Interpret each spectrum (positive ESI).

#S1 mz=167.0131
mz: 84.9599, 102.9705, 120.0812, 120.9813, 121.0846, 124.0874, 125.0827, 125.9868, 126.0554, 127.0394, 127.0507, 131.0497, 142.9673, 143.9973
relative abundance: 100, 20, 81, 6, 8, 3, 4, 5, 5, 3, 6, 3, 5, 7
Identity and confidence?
Reads as calcium adduct ion (CaC5H7N2O2+). A better scan would help confirm this. tR 4.7 min.

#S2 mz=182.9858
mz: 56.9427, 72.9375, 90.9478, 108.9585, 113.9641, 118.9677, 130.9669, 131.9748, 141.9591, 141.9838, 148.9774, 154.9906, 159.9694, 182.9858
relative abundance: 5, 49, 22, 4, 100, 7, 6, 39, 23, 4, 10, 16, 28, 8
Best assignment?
Likely inorganic or metal-containing ion. tR 5.1 min.

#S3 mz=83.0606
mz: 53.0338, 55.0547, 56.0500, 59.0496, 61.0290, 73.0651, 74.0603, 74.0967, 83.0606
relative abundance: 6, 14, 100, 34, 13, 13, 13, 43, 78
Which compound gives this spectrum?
Tentatively Fomepizole, Cc1cn[nH]c1 (C4H6N2, [M+H]+). tR 4.1 min.

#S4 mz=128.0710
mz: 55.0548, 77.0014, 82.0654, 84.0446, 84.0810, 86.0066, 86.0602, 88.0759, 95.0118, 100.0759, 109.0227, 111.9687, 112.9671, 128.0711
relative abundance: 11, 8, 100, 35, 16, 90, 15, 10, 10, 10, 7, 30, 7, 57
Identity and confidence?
Tentative composition C6H10NO2+. tR 4.7 min.
Annotated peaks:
55.0548 C4H7+ loss of C2H3NO2
82.0654 C5H8N+ loss of CH2O2
84.0446 C4H6NO+ loss of C2H4O
84.0810 C5H10N+ loss of CO2
86.0602 C4H8NO+ loss of C2H2O
100.0759 C5H10NO+ loss of CO
128.0711 C6H10NO2+ (precursor)

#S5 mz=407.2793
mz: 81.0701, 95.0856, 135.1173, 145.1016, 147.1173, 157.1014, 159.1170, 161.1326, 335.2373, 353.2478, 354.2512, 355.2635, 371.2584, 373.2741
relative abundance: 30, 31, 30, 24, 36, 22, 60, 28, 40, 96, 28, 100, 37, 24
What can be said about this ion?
Ion formula C24H39O5+; adduct and structure open. Class: Steroids and steroid derivatives. tR 4.1 min.
Annotated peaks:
81.0701 C6H9+
95.0856 C7H11+
135.1173 C10H15+
145.1016 C11H13+
147.1173 C11H15+
157.1014 C12H13+
159.1170 C12H15+
161.1326 C12H17+
335.2373 C24H31O+ loss of H8O4
353.2478 C24H33O2+ loss of 3 H2O
371.2584 C24H35O3+ loss of 2 H2O

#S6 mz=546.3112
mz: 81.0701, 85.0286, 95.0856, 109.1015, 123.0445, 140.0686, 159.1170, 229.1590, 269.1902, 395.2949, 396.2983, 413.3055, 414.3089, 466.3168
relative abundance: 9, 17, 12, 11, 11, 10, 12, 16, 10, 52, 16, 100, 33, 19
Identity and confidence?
Tentative composition C27H48NO8S+. tR 4.1 min.

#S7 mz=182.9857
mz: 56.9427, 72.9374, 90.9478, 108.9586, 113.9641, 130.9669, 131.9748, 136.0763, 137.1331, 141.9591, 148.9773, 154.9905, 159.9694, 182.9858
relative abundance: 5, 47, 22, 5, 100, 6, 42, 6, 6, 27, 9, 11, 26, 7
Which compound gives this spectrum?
Likely inorganic or metal-containing ion. tR 4.3 min.

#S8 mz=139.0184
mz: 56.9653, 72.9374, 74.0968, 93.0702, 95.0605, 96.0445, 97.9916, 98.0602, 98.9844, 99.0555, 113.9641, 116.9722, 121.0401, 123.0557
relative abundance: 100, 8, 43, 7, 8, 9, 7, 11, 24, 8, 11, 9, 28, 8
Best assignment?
No annotation. tR 4.2 min.

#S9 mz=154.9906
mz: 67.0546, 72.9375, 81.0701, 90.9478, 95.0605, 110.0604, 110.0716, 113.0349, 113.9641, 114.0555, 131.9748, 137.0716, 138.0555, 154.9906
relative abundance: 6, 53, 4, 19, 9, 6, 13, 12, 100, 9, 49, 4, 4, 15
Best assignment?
Likely inorganic or metal-containing ion. tR 4.2 min.

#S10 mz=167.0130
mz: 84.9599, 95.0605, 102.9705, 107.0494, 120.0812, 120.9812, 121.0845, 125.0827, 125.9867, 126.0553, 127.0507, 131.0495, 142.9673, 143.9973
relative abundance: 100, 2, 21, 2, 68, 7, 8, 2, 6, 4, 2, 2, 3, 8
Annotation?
Reads as calcium adduct ion (CaC5H7N2O2+). A better scan would help confirm this. tR 3.9 min.

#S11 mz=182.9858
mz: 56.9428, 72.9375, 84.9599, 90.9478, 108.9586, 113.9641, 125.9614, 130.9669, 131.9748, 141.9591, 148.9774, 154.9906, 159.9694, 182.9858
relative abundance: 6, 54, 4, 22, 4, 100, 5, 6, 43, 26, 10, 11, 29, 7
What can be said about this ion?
Likely inorganic or metal-containing ion. tR 4.5 min.

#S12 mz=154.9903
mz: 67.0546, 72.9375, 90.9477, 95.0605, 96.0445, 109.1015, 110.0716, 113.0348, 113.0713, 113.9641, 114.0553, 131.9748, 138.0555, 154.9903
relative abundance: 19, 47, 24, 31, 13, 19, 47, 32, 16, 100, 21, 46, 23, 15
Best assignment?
Reads as iron adduct ion (FeC4H7N2O+). tR 4.0 min.

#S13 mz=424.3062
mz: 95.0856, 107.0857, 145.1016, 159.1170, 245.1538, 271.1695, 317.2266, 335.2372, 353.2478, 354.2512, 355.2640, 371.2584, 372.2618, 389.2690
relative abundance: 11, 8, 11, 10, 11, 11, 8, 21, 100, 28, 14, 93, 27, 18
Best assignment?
[M+NH4]+ of C24H38O5; probably 3-Dehydrocholic acid, CC(CCC(=O)O)C1CCC2C3C(O)CC4CC(=O)CCC4(C)C3CC(O)C12C or a near isomer. Class: Steroids and steroid derivatives. tR 4.1 min.
Annotated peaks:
95.0856 C7H11+
107.0857 C8H11+
145.1016 C11H13+
159.1170 C12H15+
335.2372 C24H31O+ loss of H11NO4
353.2478 C24H33O2+ loss of H9NO3
371.2584 C24H35O3+ loss of 2 H2O + NH3
389.2690 C24H37O4+ loss of H2O + NH3
Structure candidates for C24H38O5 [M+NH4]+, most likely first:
0.38 3-Dehydrocholic acid, CC(CCC(=O)O)C1CCC2C3C(O)CC4CC(=O)CCC4(C)C3CC(O)C12C
0.62 something else

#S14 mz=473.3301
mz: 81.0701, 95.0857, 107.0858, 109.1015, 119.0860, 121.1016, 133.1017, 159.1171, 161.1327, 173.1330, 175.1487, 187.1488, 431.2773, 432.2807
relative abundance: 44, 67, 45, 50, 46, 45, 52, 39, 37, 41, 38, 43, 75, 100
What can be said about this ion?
Small ions: 173.1330 C13H17+, 161.1327 C12H17+, 159.1171 C12H15+, 119.0860 C9H11+, 109.1015 C8H13+, 107.0858 C8H11+, 95.0857 C7H11+, 81.0701 C6H9+. tR 4.0 min.

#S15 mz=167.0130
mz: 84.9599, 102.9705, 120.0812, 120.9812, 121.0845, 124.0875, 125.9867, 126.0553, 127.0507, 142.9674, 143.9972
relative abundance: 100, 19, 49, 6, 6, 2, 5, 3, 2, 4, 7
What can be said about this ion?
Reads as calcium adduct ion (CaC5H7N2O2+). A better scan would help confirm this. tR 4.3 min.

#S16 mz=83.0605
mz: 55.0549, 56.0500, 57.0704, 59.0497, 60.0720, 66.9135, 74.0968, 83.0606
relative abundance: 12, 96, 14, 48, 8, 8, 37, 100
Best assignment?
Tentatively Fomepizole, Cc1cn[nH]c1 (C4H6N2, [M+H]+). tR 4.3 min.

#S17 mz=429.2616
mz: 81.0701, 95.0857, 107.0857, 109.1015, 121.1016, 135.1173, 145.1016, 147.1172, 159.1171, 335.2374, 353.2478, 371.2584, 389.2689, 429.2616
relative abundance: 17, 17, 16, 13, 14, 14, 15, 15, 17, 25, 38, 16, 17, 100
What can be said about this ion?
Small ions: 159.1171 C12H15+, 147.1172 C11H15+, 145.1016 C11H13+, 135.1173 C10H15+, 109.1015 C8H13+, 107.0857 C8H11+, 95.0857 C7H11+, 81.0701 C6H9+. tR 4.2 min.

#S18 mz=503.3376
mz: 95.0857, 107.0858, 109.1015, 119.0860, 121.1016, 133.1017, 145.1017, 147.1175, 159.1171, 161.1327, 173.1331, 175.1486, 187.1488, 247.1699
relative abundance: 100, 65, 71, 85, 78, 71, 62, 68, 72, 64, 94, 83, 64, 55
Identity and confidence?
Small ions: 173.1331 C13H17+, 161.1327 C12H17+, 159.1171 C12H15+, 147.1175 C11H15+, 145.1017 C11H13+, 119.0860 C9H11+, 109.1015 C8H13+, 107.0858 C8H11+, 95.0857 C7H11+. tR 4.5 min.

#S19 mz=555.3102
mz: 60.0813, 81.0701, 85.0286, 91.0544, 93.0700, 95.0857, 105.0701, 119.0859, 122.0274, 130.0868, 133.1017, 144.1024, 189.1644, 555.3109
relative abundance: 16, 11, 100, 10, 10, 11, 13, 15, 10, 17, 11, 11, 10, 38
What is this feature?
Tentative formulas, best first: C28H47N2O7S+ (100% of fragment height). Assuming C28H47N2O7S+: assigned ions: 189.1644 C14H21+, 144.1024 C7H14NO2+, 130.0868 C6H12NO2+, 122.0274 C3H8NO2S+, 119.0859 C9H11+, 105.0701 C8H9+, 95.0857 C7H11+, 93.0700 C7H9+, 91.0544 C7H7+, 85.0286 C4H5O2+, 81.0701 C6H9+, 60.0813 C3H10N+. tR 4.4 min.

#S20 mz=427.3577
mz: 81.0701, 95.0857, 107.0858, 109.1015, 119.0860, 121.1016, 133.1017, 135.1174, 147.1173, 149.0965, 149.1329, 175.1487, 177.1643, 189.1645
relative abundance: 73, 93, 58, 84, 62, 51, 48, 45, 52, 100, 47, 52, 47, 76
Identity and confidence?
Small ions: 149.1329 C11H17+, 149.0965 C10H13O+, 147.1173 C11H15+, 135.1174 C10H15+, 119.0860 C9H11+, 109.1015 C8H13+, 107.0858 C8H11+, 95.0857 C7H11+, 81.0701 C6H9+. tR 5.3 min.

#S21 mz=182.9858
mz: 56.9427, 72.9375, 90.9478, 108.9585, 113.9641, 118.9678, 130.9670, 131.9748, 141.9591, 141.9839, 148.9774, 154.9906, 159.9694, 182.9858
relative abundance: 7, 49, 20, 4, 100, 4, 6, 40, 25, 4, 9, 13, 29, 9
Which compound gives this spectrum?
Likely inorganic or metal-containing ion. tR 4.9 min.

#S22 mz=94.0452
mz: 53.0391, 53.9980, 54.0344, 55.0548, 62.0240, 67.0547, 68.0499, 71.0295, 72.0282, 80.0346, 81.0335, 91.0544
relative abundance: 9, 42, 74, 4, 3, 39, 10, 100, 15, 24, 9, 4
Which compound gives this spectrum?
Unassigned. tR 4.5 min.

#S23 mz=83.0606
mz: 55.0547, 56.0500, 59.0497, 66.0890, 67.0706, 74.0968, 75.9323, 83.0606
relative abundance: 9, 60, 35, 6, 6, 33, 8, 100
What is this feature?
Tentatively Fomepizole, Cc1cn[nH]c1 (C4H6N2, [M+H]+). tR 4.9 min.

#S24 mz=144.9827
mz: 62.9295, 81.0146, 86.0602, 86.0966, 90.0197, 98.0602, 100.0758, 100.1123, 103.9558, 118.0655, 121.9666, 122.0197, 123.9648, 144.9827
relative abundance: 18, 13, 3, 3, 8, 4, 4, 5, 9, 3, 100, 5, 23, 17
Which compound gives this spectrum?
Likely inorganic or metal-containing ion. tR 4.7 min.

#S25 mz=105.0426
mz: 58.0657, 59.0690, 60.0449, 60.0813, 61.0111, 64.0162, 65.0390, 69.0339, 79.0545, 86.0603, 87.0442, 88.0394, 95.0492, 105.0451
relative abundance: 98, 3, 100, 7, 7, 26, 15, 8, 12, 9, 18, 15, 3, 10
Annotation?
Ion formula C4H6N2Na+; adduct and structure open. This ion alone may not settle the call. Much of the strong signal is not assigned to this ion. tR 4.7 min.

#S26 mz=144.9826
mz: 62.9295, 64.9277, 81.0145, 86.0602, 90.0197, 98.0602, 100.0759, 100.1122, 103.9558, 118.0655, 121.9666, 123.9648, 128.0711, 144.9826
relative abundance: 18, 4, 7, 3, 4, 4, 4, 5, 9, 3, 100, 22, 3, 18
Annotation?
Likely inorganic or metal-containing ion. tR 4.9 min.

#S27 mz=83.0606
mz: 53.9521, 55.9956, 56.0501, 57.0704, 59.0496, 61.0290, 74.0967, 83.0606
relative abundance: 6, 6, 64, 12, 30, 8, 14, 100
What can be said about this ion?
Tentatively Fomepizole, Cc1cn[nH]c1 (C4H6N2, [M+H]+). tR 4.5 min.

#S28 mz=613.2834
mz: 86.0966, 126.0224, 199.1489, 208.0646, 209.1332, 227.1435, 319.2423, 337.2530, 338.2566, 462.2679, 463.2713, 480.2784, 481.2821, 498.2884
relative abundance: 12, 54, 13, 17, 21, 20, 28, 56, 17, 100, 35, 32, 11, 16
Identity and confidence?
[M+NH4]+ of C26H45NO10S2; a weak lead is 3-Sulfocholyltaurine, CC(CCC(=O)NCCS(=O)(=O)O)C1CCC2C3C(O)CC4CC(OS(=O)(=O)O)CCC4(C)C3CC(O)C12C or something close to it. Class: Steroids and steroid derivatives. tR 3.9 min.
Annotated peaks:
86.0966 C5H12N+
126.0224 C2H8NO3S+
199.1489 C15H19+
208.0646 C7H14NO4S+
227.1435 C16H19O+
Structure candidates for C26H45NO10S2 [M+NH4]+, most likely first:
0.28 3-Sulfocholyltaurine, CC(CCC(=O)NCCS(=O)(=O)O)C1CCC2C3C(O)CC4CC(OS(=O)(=O)O)CCC4(C)C3CC(O)C12C
0.14 CC(CCC(=O)NCCS(=O)(=O)O)C1CCC2C3C(OS(=O)(=O)O)CC4CC(O)CCC4(C)C3CC(O)C12C
0.03 CC(CCC(=O)NCCS(=O)(=O)O)C1CCC2C3C(O)CC4CC(O)CCC4(C)C3CC(OS(=O)(=O)O)C12C (in silico)
0.55 something else

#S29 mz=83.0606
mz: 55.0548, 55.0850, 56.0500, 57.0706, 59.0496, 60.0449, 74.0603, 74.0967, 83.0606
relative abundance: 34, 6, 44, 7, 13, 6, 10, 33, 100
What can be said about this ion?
Tentative composition C4H7N2+. Possibly formed in the source. tR 5.2 min.

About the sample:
Source: Mus musculus
Instrument: Q-Exactive
Preparation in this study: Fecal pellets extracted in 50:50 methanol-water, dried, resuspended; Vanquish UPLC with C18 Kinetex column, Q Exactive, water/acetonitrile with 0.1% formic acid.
Material: feces
Project: assorted dataset
Accession: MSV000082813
